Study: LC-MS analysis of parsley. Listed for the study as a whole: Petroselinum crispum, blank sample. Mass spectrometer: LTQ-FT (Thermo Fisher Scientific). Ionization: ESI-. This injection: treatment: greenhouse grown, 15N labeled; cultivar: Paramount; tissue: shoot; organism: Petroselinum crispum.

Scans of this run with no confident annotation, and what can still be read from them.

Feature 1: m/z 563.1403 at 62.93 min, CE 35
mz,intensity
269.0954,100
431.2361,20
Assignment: Ion formula C26H27O14-; adduct and structure open. A better scan would help confirm this.

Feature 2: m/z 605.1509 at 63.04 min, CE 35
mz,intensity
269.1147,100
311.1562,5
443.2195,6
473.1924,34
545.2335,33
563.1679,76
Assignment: Ion formula probably C28H29O15-. A better scan would help confirm this. Some main peaks are unassigned, so the spectrum may be mixed.

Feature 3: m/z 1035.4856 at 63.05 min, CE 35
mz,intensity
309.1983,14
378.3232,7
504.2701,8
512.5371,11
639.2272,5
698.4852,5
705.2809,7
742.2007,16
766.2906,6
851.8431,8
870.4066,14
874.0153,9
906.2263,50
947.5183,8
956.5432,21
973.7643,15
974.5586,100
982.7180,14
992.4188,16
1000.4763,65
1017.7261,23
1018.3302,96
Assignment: Ion formula probably C49H81O19P2-. Some main peaks are unassigned, so the spectrum may be mixed.
